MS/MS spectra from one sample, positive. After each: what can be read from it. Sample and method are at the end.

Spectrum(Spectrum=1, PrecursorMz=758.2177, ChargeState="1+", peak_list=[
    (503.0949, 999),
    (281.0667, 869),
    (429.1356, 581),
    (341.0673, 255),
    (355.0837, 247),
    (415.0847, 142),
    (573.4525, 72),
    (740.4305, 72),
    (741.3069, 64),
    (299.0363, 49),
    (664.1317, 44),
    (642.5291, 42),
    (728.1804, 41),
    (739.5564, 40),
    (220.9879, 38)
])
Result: Reads as siloxane background ion. A better scan would help confirm this. Estimated probability 0.93. RT = 1.1 min

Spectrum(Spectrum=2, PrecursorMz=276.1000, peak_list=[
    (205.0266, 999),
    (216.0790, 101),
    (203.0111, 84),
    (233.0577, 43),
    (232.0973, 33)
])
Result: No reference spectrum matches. Formula candidates: C18H14NO2+ 0.85. Top candidate: [M+H]+ of C18H13NO2. If C18H14NO2+: peaks explained: 233.0577 C16H9O2+, 216.0790 C16H10N+. Precursor loses C2H4O2 to 216.0790. RT = 0.4 min

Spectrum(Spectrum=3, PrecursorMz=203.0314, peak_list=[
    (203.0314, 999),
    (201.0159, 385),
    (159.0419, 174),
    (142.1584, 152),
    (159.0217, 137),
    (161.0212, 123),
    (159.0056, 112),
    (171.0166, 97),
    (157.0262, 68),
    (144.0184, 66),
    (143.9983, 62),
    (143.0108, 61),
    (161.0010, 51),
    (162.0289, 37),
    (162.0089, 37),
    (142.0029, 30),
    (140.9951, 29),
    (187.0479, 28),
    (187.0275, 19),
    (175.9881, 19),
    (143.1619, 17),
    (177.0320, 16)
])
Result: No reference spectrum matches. No confident formula. Precursor loses C2H2O to 161.0212, CO2 to 159.0419, CH2O2 to 157.0262, C2H4O2 to 143.0108. RT = 0.5 min

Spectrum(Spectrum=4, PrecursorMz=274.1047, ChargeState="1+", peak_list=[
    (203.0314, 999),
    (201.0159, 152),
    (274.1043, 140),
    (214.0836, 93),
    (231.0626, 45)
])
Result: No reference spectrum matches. No confident formula. RT = 1.4 min

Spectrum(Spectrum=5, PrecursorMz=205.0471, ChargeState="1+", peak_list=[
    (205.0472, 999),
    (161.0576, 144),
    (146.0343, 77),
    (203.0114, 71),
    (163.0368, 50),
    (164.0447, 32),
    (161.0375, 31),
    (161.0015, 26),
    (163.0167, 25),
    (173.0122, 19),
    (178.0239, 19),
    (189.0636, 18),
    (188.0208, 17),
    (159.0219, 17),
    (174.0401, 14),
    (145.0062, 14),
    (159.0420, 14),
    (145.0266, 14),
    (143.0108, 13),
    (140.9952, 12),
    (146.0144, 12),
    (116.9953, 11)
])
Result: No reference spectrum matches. No confident formula. Precursor loses NH3 to 188.0208, C2H2O to 163.0368, CO2 to 161.0576. By mass alone: 174.0401 C7H4N5O+. RT = 0.4 min

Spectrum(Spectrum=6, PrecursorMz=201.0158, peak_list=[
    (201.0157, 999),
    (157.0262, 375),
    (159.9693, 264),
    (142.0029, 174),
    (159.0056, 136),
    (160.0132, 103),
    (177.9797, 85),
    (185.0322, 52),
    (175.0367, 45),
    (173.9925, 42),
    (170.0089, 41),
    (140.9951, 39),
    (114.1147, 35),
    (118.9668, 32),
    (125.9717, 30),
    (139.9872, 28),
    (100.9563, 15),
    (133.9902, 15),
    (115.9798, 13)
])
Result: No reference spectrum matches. No confident formula. Precursor loses C2H2O to 159.0056, CO2 to 157.0262, C2H4O2 to 140.9951. RT = 0.5 min

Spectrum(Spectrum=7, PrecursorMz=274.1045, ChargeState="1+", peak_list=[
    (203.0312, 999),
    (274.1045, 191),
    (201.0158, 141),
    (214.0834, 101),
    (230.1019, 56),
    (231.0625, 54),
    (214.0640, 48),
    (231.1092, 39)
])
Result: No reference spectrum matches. No confident formula. Precursor loses C2H4O2 to 214.0834. RT = 0.3 min

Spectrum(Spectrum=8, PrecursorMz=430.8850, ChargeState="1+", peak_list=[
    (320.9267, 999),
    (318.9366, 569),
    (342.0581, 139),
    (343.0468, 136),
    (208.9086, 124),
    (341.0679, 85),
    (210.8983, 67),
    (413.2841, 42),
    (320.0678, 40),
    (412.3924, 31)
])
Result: Reads as inorganic or metal-containing ion. A better scan would help confirm this. Estimated probability 0.74. RT = 0.1 min

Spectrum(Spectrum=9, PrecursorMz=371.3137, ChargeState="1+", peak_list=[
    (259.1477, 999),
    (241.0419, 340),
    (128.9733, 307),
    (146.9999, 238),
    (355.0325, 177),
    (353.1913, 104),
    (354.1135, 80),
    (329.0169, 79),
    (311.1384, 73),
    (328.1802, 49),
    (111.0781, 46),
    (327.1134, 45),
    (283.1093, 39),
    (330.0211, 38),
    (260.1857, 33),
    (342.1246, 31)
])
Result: Ion formula C22H43O4+; adduct and structure open. A better scan would help confirm this. Much of the strong signal is not assigned to this ion. RT = 1.3 min

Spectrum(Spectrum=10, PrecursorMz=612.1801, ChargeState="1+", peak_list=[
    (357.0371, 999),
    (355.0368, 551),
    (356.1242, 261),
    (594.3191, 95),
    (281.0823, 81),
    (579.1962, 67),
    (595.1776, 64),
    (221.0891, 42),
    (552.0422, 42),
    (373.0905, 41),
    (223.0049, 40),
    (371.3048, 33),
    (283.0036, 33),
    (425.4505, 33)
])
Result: Reads as siloxane background ion. A better scan would help confirm this. Estimated probability 0.92. RT = 0.8 min

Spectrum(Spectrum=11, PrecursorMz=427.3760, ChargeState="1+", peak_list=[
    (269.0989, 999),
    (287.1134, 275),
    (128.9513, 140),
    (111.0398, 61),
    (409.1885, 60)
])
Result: Ion formula C26H51O4+; adduct and structure open. A better scan would help confirm this. Much of the strong signal is not assigned to this ion. RT = 0.7 min

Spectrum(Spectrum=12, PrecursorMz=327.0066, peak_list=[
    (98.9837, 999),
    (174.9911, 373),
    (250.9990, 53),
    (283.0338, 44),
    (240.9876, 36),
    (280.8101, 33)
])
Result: Tentative composition C9H19Cl3O4P+. Estimated probability 0.80. RT = 1.3 min.
Chance of each structure for C9H18Cl3O4P [M+H]+: Tris(2-chloropropyl) phosphate, CC(Cl)COP(=O)(OCC(C)Cl)OCC(C)Cl (0.19) | Tris(1-chloro-2-propyl)phosphate, CC(CCl)OP(=O)(OC(C)CCl)OC(C)CCl (0.17) | bis(1-chloropropan-2-yl) 2-chloropropyl phosphate, CC(Cl)COP(=O)(OC(C)CCl)OC(C)CCl (0.06) | 1-chloropropan-2-yl bis(2-chloropropyl) phosphate, CC(Cl)COP(=O)(OCC(C)Cl)OC(C)CCl (0.04) | Tris(3-chloropropyl) phosphate, O=P(OCCCCl)(OCCCCl)OCCCCl (0.04) | something else (0.50)

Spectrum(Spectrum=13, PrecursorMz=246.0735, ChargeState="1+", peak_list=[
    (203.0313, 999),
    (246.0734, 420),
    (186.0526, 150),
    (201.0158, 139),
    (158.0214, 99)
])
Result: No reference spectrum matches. No confident formula. Precursor loses C2H7N to 201.0158, C2H4O2 to 186.0526. RT = 1.3 min

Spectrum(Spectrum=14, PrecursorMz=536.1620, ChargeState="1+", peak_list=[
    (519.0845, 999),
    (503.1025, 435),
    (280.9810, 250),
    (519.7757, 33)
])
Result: Reads as siloxane background ion. A better scan would help confirm this. Estimated probability 0.93. RT = 1.1 min

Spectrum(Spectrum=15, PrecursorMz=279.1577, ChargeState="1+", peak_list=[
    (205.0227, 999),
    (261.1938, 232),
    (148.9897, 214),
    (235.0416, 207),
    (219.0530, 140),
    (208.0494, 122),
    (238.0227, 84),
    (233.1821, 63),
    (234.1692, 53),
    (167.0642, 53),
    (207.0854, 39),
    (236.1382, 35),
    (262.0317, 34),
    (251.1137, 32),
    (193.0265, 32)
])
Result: Ion formula C16H23O4+; adduct and structure open. A better scan would help confirm this. Much of the strong signal is not assigned to this ion. RT = 1.2 min

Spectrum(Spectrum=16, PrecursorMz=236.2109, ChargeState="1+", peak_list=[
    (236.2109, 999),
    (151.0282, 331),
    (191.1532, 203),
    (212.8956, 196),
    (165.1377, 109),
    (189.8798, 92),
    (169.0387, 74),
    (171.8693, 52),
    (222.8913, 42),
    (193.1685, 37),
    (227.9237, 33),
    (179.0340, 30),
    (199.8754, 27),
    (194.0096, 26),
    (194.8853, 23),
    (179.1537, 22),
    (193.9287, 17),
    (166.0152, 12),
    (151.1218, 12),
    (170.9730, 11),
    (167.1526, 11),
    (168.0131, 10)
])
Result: Tentative composition C14H26N3+. The call may need more than this one scan. RT = 0.9 min

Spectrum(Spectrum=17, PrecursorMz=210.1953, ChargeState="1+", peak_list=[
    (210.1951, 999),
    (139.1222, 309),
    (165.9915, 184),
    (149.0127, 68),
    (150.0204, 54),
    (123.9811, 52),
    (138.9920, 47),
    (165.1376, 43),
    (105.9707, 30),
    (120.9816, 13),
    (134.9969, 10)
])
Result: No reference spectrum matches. No confident formula. Precursor loses C2H7N to 165.1376. By mass alone: 165.1376 C10H17N2+, 139.1222 C8H15N2+. RT = 0.9 min

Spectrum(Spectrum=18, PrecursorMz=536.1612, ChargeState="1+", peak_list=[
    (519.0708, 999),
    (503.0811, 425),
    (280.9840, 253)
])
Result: Reads as siloxane background ion. A better scan would help confirm this. Estimated probability 0.93. RT = 0.1 min

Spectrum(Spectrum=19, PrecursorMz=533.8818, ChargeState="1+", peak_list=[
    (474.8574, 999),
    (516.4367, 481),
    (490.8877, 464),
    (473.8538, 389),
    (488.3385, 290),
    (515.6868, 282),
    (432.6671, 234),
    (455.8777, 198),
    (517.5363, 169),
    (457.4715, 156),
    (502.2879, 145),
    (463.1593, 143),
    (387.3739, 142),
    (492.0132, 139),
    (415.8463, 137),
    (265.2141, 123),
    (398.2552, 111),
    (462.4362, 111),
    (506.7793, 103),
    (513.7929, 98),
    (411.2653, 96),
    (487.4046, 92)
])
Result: Reads as inorganic or metal-containing ion. A better scan would help confirm this. Estimated probability 0.78. RT = 1.0 min

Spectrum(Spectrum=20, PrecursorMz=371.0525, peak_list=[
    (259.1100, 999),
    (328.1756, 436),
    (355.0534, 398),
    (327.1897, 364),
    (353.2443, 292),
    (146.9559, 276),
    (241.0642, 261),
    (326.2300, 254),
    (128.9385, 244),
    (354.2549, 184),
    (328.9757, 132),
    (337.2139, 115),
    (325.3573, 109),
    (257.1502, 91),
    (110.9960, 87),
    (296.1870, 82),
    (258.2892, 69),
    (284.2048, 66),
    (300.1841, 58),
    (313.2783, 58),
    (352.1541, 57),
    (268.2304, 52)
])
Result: Reads as metal adduct ion. A better scan would help confirm this. Estimated probability 0.75. RT = 0.2 min

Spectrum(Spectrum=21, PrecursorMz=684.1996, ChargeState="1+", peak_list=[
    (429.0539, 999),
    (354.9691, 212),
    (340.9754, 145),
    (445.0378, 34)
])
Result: Reads as siloxane background ion. A better scan would help confirm this. Estimated probability 0.93. RT = 0.7 min

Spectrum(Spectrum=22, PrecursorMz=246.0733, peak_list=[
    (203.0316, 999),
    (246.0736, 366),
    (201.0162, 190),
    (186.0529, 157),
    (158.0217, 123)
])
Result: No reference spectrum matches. No confident formula. Precursor loses C2H7N to 201.0162, C2H4O2 to 186.0529. RT = 0.4 min

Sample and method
Species: Mus musculus
Mass spectrometer: LTQ Orbitrap Velos Pro
Study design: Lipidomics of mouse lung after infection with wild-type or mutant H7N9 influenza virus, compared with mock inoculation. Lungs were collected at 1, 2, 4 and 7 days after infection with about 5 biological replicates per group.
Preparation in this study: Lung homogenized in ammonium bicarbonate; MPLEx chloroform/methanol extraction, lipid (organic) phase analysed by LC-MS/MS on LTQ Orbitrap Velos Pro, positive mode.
Time: 1 days
Material: lung
Method: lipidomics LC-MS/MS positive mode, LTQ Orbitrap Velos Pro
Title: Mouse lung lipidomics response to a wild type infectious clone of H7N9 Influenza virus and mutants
